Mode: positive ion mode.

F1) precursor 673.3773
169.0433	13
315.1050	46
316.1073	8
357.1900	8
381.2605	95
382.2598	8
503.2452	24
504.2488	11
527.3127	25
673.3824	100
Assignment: [M+Na]+ of C32H58O13; a weak lead is Rha-Rha-C10-C10, CCCCCCCC(CC(=O)O)OC(=O)CC(CCCCCCC)OC1OC(C)C(O)C(O)C1OC1OC(C)C(O)C(O)C1O or something close to it. Estimated probability 0.65. tR 289 s.
Ranked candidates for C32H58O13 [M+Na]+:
  0.65 Rha-Rha-C10-C10, CCCCCCCC(CC(=O)O)OC(=O)CC(CCCCCCC)OC1OC(C)C(O)C(O)C1OC1OC(C)C(O)C(O)C1O
  0.06 CCCCCCCC(CC(=O)O)OC(=O)CC(CCCCCCC)OC1OC(C)C(O)C(OC2OC(C)C(O)C(O)C2O)C1O
  0.05 CCCCCCCC(CC(=O)O)OC(=O)CC(CCCCCCC)OC1(OC2OC(C)C(O)C(O)C2O)COC(C)C(O)C1O
  0.04 CCCCCC(C)C(CC(=O)O)OC(=O)CC(OC1OC(C)C(O)C(O)C1OC1OC(C)C(O)C(O)C1O)C(C)CCCCC
  0.20 other
Peak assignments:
  m/z 673.3824 precursor
  m/z 527.3127 C26H48NaO9+

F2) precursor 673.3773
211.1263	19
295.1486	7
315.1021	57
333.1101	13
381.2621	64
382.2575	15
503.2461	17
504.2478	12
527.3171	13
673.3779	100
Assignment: Ion formula probably C32H58NaO13+. Estimated probability 0.82. tR 291 s.
Ranked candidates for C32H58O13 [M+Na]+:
  0.38 Rha-Rha-C10-C10, CCCCCCCC(CC(=O)O)OC(=O)CC(CCCCCCC)OC1OC(C)C(O)C(O)C1OC1OC(C)C(O)C(O)C1O
  0.09 CCCCCCCC(CC(=O)O)OC(=O)CC(CCCCCCC)OC1OC(C)C(O)C(OC2OC(C)C(O)C(O)C2O)C1O
  0.08 CCCCCC(C)C(CC(=O)O)OC(=O)CC(OC1OC(C)C(O)C(O)C1OC1OC(C)C(O)C(O)C1O)C(C)CCCCC
  0.45 other
Peak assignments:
  m/z 673.3779 precursor
  m/z 527.3171 C26H48NaO9+

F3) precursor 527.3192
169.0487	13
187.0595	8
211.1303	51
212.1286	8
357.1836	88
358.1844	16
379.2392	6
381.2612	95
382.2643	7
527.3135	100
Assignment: [M+Na]+ of C26H48O9; probably Rha-C10-C10, CCCCCCCC(CC(=O)O)OC(=O)CC(CCCCCCC)OC1OC(C)C(O)C(O)C1O or a near isomer. Likely class: Fatty Acyls. Estimated probability 0.78. tR 293 s.
Ranked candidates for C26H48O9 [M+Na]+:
  0.78 Rha-C10-C10, CCCCCCCC(CC(=O)O)OC(=O)CC(CCCCCCC)OC1OC(C)C(O)C(O)C1O
  0.22 other
Peak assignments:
  m/z 527.3135 precursor
  m/z 381.2612 C20H38NaO5+
  m/z 211.1303 C10H20NaO3+

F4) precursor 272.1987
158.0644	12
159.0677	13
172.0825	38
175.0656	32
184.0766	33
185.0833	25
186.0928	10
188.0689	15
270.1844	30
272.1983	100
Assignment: Probably not a sample metabolite as such: magnesium adduct ion, MgC13H27N3Na+. A better scan would help confirm this. Estimated probability 0.69. tR 291 s.

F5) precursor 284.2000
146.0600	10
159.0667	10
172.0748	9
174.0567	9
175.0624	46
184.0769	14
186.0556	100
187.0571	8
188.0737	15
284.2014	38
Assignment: Probably not a sample metabolite as such: calcium adduct ion, CaC13H30N3O+. Estimated probability 0.91. tR 291 s.

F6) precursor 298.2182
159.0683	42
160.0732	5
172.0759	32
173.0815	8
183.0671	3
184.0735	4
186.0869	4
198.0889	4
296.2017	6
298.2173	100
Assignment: [M+H]+ of C20H27NO; a weak lead is CCCCCCCCC=CCc1cc(=O)c2ccccc2[nH]1 or something close to it. Likely class: Quinolines and derivatives. Estimated probability 0.52. tR 278 s.
Ranked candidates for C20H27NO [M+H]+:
  0.52 CCCCCCCCC=CCc1cc(=O)c2ccccc2[nH]1
  0.06 2-[(E)-dec-1-enyl]-1-methylquinolin-4-one, CCCCCCCCC=Cc1cc(=O)c2ccccc2n1C
  0.04 2-octyl-1-prop-1-enylquinolin-4-one, CC=Cn1c(CCCCCCCC)cc(=O)c2ccccc21
  0.38 other
Peak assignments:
  m/z 298.2173 precursor
  m/z 184.0735 C12H10NO+
  m/z 172.0759 C11H10NO+

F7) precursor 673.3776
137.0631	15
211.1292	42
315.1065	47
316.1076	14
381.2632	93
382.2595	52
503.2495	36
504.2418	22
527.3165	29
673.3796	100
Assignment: Ion formula probably C32H58NaO13+. Estimated probability 0.61. tR 281 s.
Ranked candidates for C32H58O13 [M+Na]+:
  0.38 Rha-Rha-C10-C10, CCCCCCCC(CC(=O)O)OC(=O)CC(CCCCCCC)OC1OC(C)C(O)C(O)C1OC1OC(C)C(O)C(O)C1O
  0.06 CCCCCCCC(CC(=O)O)OC(=O)CC(CCCCCCC)OC1(OC2OC(C)C(O)C(O)C2O)COC(C)C(O)C1O
  0.05 CCCCCCCC(CC(=O)O)OC(=O)CC(CCCCCCC)OC1OC(C)C(O)C(OC2OC(C)C(O)C(O)C2O)C1O
  0.51 other
Peak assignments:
  m/z 673.3796 precursor
  m/z 527.3165 C26H48NaO9+
  m/z 211.1292 C10H20NaO3+

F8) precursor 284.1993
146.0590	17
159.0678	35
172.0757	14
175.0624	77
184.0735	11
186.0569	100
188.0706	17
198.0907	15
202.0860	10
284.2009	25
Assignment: Probably not a sample metabolite as such: calcium adduct ion, CaC13H30N3O+. Estimated probability 0.91. tR 281 s.

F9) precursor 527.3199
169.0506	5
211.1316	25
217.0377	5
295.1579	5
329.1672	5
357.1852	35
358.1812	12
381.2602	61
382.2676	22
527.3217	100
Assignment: [M+Na]+ of C26H48O9; probably Rha-C10-C10, CCCCCCCC(CC(=O)O)OC(=O)CC(CCCCCCC)OC1OC(C)C(O)C(O)C1O or a near isomer. Estimated probability 0.77. tR 284 s.
Ranked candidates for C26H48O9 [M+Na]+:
  0.77 Rha-C10-C10, CCCCCCCC(CC(=O)O)OC(=O)CC(CCCCCCC)OC1OC(C)C(O)C(O)C1O
  0.23 other
Peak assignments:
  m/z 527.3217 precursor
  m/z 381.2602 C20H38NaO5+
  m/z 357.1852 C16H30NaO7+
  m/z 169.0506 C8H9O4+

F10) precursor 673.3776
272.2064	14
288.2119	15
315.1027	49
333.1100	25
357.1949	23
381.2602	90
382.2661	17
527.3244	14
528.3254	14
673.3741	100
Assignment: Ion formula probably C32H58NaO13+. A better scan would help confirm this. Estimated probability 0.74. tR 279 s.
Ranked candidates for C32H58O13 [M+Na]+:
  0.24 Rha-Rha-C10-C10, CCCCCCCC(CC(=O)O)OC(=O)CC(CCCCCCC)OC1OC(C)C(O)C(O)C1OC1OC(C)C(O)C(O)C1O
  0.09 CCCCCCCC(CC(=O)O)OC(=O)CC(CCCCCCC)OC1OC(C)C(O)C(OC2OC(C)C(O)C(O)C2O)C1O
  0.05 CCCCCCCC(CC(=O)O)OC(=O)CC(CCCCCCC)OC1(OC2OC(C)C(O)C(O)C2O)COC(C)C(O)C1O
  0.03 CCCCCC(C)C(CC(=O)O)OC(=O)CC(OC1OC(C)C(O)C(O)C1OC1OC(C)C(O)C(O)C1O)C(C)CCCCC
  0.59 other
Peak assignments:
  m/z 673.3741 precursor
  m/z 357.1949 C18H29O7+

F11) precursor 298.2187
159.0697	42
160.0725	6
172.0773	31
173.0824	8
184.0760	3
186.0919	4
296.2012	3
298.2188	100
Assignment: [M+H]+ of C20H27NO; a weak lead is CCCCCCCCC=CCc1cc(=O)c2ccccc2[nH]1 or something close to it. Likely class: Quinolines and derivatives. Estimated probability 0.53. tR 290 s.
Ranked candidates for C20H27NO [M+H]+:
  0.53 CCCCCCCCC=CCc1cc(=O)c2ccccc2[nH]1
  0.06 2-[(E)-dec-1-enyl]-1-methylquinolin-4-one, CCCCCCCCC=Cc1cc(=O)c2ccccc2n1C
  0.04 2-octyl-1-prop-1-enylquinolin-4-one, CC=Cn1c(CCCCCCCC)cc(=O)c2ccccc21
  0.37 other
Peak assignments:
  m/z 298.2188 precursor
  m/z 186.0919 C12H12NO+
  m/z 184.0760 C12H10NO+
  m/z 172.0773 C11H10NO+

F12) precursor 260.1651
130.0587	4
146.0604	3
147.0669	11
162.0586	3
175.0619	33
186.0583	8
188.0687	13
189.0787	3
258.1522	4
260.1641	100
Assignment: C16H22NO2+; most likely C16H21NO2 as [M+H]+. No structure assigned. Estimated probability 0.77. tR 293 s.
Ranked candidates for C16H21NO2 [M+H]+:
  0.38 2-heptyl-3-hydroxy-4(1H)-Quinolone, CCCCCCCc1nc2ccccc2c(O)c1O
  0.62 other
Peak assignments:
  m/z 260.1641 precursor
  m/z 188.0687 C11H10NO2+
  m/z 146.0604 C9H8NO+

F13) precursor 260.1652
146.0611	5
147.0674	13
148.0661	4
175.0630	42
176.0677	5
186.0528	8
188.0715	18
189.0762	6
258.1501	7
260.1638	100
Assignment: C16H22NO2+; most likely C16H21NO2 as [M+H]+. No structure assigned. Estimated probability 0.77. tR 282 s.
Ranked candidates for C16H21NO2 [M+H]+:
  0.38 2-heptyl-3-hydroxy-4(1H)-Quinolone, CCCCCCCc1nc2ccccc2c(O)c1O
  0.62 other
Peak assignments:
  m/z 260.1638 precursor
  m/z 188.0715 C11H10NO2+
  m/z 146.0611 C9H8NO+

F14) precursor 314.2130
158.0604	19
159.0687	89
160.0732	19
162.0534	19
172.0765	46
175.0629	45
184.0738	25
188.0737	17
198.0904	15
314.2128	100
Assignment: C20H28NO2+; most likely C20H27NO2 as [M+H]+. No structure assigned. Estimated probability 0.76. tR 282 s.
Peak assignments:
  m/z 314.2128 precursor
  m/z 198.0904 C13H12NO+
  m/z 184.0738 C12H10NO+
  m/z 172.0765 C11H10NO+
  m/z 162.0534 C9H8NO2+
  m/z 158.0604 C10H8NO+

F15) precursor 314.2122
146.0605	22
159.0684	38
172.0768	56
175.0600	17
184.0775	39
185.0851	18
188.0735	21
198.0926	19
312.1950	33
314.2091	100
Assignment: C20H28NO2+; most likely C20H27NO2 as [M+H]+. No structure assigned. Likely class: Quinolines and derivatives. Estimated probability 0.74. tR 274 s.
Ranked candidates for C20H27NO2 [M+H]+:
  0.10 2-((Z)-undec-4'-enyl)-4-hydroxyquinoline N-oxide, CCCCCCC=CCCCc1cc(O)c2ccccc2[n+]1[O-]
  0.10 1-hydroxy-2-[(Z)-undec-4-enyl]quinolin-4-one, CCCCCCC=CCCCc1cc(=O)c2ccccc2n1O
  0.06 1-methoxy-3-methyl-2-[(E)-non-2-enyl]quinolin-4-one, CCCCCCC=CCc1c(C)c(=O)c2ccccc2n1OC
  0.74 other
Peak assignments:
  m/z 314.2091 precursor
  m/z 198.0926 C13H12NO+
  m/z 184.0775 C12H10NO+
  m/z 172.0768 C11H10NO+
  m/z 146.0605 C9H8NO+

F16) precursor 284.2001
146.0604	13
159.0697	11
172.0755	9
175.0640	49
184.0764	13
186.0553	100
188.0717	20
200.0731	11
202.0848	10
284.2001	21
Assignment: Probably not a sample metabolite as such: calcium adduct ion, CaC13H30N3O+. Estimated probability 0.91. tR 286 s.

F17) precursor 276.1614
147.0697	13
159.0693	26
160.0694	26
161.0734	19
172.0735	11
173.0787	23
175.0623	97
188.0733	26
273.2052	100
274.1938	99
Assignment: Ion formula probably C16H22NO3+. Some main peaks are unassigned, so the spectrum may be mixed. tR 274 s.

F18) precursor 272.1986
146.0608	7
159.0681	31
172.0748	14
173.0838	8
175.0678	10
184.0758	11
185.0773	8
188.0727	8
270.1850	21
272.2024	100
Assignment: Probably not a sample metabolite as such: magnesium adduct ion, MgC13H27N3Na+. A better scan would help confirm this. Estimated probability 0.68. tR 289 s.

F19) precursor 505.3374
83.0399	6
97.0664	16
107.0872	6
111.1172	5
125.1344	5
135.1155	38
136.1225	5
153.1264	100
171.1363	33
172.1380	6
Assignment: [M+H]+ of C26H48O9; probably Rha-C10-C10, CCCCCCCC(CC(=O)O)OC(=O)CC(CCCCCCC)OC1OC(C)C(O)C(O)C1O or a near isomer. Likely class: Fatty Acyls. Estimated probability 0.77. tR 291 s.
Ranked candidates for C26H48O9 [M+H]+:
  0.77 Rha-C10-C10, CCCCCCCC(CC(=O)O)OC(=O)CC(CCCCCCC)OC1OC(C)C(O)C(O)C1O
  0.23 other
Peak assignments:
  m/z 171.1363 C10H19O2+
  m/z 153.1264 C10H17O+
  m/z 135.1155 C10H15+
  m/z 111.1172 C8H15+
  m/z 107.0872 C8H11+
  m/z 97.0664 C6H9O+

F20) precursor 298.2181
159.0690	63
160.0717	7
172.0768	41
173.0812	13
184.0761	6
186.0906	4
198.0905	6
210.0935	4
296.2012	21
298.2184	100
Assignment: [M+H]+ of C20H27NO; a weak lead is CCCCCCCCC=CCc1cc(=O)c2ccccc2[nH]1 or something close to it. Estimated probability 0.52. tR 286 s.
Ranked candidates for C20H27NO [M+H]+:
  0.52 CCCCCCCCC=CCc1cc(=O)c2ccccc2[nH]1
  0.06 2-[(E)-dec-1-enyl]-1-methylquinolin-4-one, CCCCCCCCC=Cc1cc(=O)c2ccccc2n1C
  0.04 2-octyl-1-prop-1-enylquinolin-4-one, CC=Cn1c(CCCCCCCC)cc(=O)c2ccccc21
  0.38 other
Peak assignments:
  m/z 298.2184 precursor
  m/z 198.0905 C13H12NO+
  m/z 186.0906 C12H12NO+
  m/z 184.0761 C12H10NO+
  m/z 172.0768 C11H10NO+

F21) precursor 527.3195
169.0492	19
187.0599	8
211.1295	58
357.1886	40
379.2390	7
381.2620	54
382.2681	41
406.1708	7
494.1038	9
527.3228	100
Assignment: [M+Na]+ of C26H48O9; probably Rha-C10-C10, CCCCCCCC(CC(=O)O)OC(=O)CC(CCCCCCC)OC1OC(C)C(O)C(O)C1O or a near isomer. Likely class: Fatty Acyls. Estimated probability 0.78. tR 291 s.
Ranked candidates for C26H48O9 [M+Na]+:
  0.78 Rha-C10-C10, CCCCCCCC(CC(=O)O)OC(=O)CC(CCCCCCC)OC1OC(C)C(O)C(O)C1O
  0.22 other
Peak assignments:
  m/z 527.3228 precursor
  m/z 381.2620 C20H38NaO5+
  m/z 211.1295 C10H20NaO3+
  m/z 169.0492 C8H9O4+

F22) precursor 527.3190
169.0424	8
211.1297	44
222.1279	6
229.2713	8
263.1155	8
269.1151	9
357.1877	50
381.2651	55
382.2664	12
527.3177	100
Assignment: [M+Na]+ of C26H48O9; probably Rha-C10-C10, CCCCCCCC(CC(=O)O)OC(=O)CC(CCCCCCC)OC1OC(C)C(O)C(O)C1O or a near isomer. Likely class: Fatty Acyls. Estimated probability 0.77. tR 280 s.
Ranked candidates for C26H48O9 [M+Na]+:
  0.77 Rha-C10-C10, CCCCCCCC(CC(=O)O)OC(=O)CC(CCCCCCC)OC1OC(C)C(O)C(O)C1O
  0.23 other
Peak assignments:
  m/z 527.3177 precursor
  m/z 263.1155 C11H19O7+
  m/z 211.1297 C10H20NaO3+

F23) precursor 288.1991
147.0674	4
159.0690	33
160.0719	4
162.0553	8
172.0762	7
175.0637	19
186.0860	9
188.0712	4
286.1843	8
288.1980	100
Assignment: Ion formula probably C18H26NO2+. A better scan would help confirm this. Estimated probability 0.61. tR 282 s.
Peak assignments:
  m/z 288.1980 precursor
  m/z 188.0712 C11H10NO2+
  m/z 172.0762 C11H10NO+
  m/z 162.0553 C9H8NO2+

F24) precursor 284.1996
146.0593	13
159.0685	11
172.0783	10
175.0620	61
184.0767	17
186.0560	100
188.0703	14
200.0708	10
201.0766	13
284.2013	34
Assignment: Probably not a sample metabolite as such: calcium adduct ion, CaC13H30N3O+. Estimated probability 0.91. tR 289 s.

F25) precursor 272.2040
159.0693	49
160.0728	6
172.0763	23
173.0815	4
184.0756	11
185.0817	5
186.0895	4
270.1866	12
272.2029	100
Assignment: [M+H]+ of C18H25NO; probably 2-Nonylquinolin-4(1h)-One, CCCCCCCCCc1cc(=O)c2ccccc2[nH]1 or a near isomer. Estimated probability 0.83. tR 278 s.
Ranked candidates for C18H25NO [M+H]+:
  0.33 2-Nonylquinolin-4(1h)-One, CCCCCCCCCc1cc(=O)c2ccccc2[nH]1
  0.04 3-methyl-2-octyl-1H-quinolin-4-one, CCCCCCCCc1[nH]c2ccccc2c(=O)c1C
  0.63 other
Peak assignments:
  m/z 272.2029 precursor
  m/z 186.0895 C12H12NO+
  m/z 172.0763 C11H10NO+

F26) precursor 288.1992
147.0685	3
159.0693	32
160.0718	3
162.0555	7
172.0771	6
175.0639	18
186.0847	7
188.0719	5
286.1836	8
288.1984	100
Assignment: Ion formula probably C18H26NO2+. A better scan would help confirm this. Estimated probability 0.78. tR 284 s.
Peak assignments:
  m/z 288.1984 precursor
  m/z 188.0719 C11H10NO2+
  m/z 172.0771 C11H10NO+
  m/z 162.0555 C9H8NO2+

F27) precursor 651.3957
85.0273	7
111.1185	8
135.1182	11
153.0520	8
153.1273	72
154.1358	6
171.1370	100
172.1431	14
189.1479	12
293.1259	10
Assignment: [M+H]+ of C32H58O13; a weak lead is Rha-Rha-C10-C10, CCCCCCCC(CC(=O)O)OC(=O)CC(CCCCCCC)OC1OC(C)C(O)C(O)C1OC1OC(C)C(O)C(O)C1O or something close to it. Estimated probability 0.59. tR 285 s.
Ranked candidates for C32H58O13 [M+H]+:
  0.59 Rha-Rha-C10-C10, CCCCCCCC(CC(=O)O)OC(=O)CC(CCCCCCC)OC1OC(C)C(O)C(O)C1OC1OC(C)C(O)C(O)C1O
  0.12 CCCCCCCC(CC(=O)O)OC(=O)CC(CCCCCCC)OC1OC(C)C(O)C(OC2OC(C)C(O)C(O)C2O)C1O
  0.29 other
Peak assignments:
  m/z 293.1259 C12H21O8+
  m/z 189.1479 C10H21O3+
  m/z 171.1370 C10H19O2+
  m/z 153.1273 C10H17O+
  m/z 135.1182 C10H15+
  m/z 111.1185 C8H15+
  m/z 85.0273 C4H5O2+

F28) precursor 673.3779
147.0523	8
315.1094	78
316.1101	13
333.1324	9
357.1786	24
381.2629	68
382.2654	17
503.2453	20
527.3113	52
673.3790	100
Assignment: [M+Na]+ of C32H58O13; a weak lead is Rha-Rha-C10-C10, CCCCCCCC(CC(=O)O)OC(=O)CC(CCCCCCC)OC1OC(C)C(O)C(O)C1OC1OC(C)C(O)C(O)C1O or something close to it. Likely class: Fatty Acyls. Estimated probability 0.61. tR 286 s.
Ranked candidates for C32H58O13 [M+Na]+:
  0.61 Rha-Rha-C10-C10, CCCCCCCC(CC(=O)O)OC(=O)CC(CCCCCCC)OC1OC(C)C(O)C(O)C1OC1OC(C)C(O)C(O)C1O
  0.06 CCCCCCCC(CC(=O)O)OC(=O)CC(CCCCCCC)OC1OC(C)C(O)C(OC2OC(C)C(O)C(O)C2O)C1O
  0.05 CCCCCCCC(CC(=O)O)OC(=O)CC(CCCCCCC)OC1(OC2OC(C)C(O)C(O)C2O)COC(C)C(O)C1O
  0.04 CCCCCC(C)C(CC(=O)O)OC(=O)CC(OC1OC(C)C(O)C(O)C1OC1OC(C)C(O)C(O)C1O)C(C)CCCCC
  0.24 other
Peak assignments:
  m/z 673.3790 precursor
  m/z 527.3113 C24H47O12+
  m/z 315.1094 C14H19O8+

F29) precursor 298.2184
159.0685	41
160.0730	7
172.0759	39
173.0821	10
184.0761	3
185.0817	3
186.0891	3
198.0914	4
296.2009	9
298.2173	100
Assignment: [M+H]+ of C20H27NO; a weak lead is CCCCCCCCC=CCc1cc(=O)c2ccccc2[nH]1 or something close to it. Likely class: Quinolines and derivatives. Estimated probability 0.52. tR 280 s.
Ranked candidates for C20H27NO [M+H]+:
  0.52 CCCCCCCCC=CCc1cc(=O)c2ccccc2[nH]1
  0.06 2-[(E)-dec-1-enyl]-1-methylquinolin-4-one, CCCCCCCCC=Cc1cc(=O)c2ccccc2n1C
  0.04 2-octyl-1-prop-1-enylquinolin-4-one, CC=Cn1c(CCCCCCCC)cc(=O)c2ccccc21
  0.38 other
Peak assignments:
  m/z 298.2173 precursor
  m/z 198.0914 C13H12NO+
  m/z 186.0891 C12H12NO+
  m/z 184.0761 C12H10NO+
  m/z 172.0759 C11H10NO+

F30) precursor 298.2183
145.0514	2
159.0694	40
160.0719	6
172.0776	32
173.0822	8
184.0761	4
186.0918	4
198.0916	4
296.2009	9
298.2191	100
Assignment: [M+H]+ of C20H27NO; a weak lead is CCCCCCCCC=CCc1cc(=O)c2ccccc2[nH]1 or something close to it. Likely class: Quinolines and derivatives. Estimated probability 0.52. tR 288 s.
Ranked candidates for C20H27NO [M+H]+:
  0.52 CCCCCCCCC=CCc1cc(=O)c2ccccc2[nH]1
  0.06 2-[(E)-dec-1-enyl]-1-methylquinolin-4-one, CCCCCCCCC=Cc1cc(=O)c2ccccc2n1C
  0.04 2-octyl-1-prop-1-enylquinolin-4-one, CC=Cn1c(CCCCCCCC)cc(=O)c2ccccc21
  0.38 other
Peak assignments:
  m/z 298.2191 precursor
  m/z 198.0916 C13H12NO+
  m/z 186.0918 C12H12NO+
  m/z 184.0761 C12H10NO+
  m/z 172.0776 C11H10NO+

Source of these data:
Organism or sample type: Pseudomonas aeruginosa
MS platform: microTOF LC
Strain: PA14
Extract: ethyl acetate/methanol
Genotype: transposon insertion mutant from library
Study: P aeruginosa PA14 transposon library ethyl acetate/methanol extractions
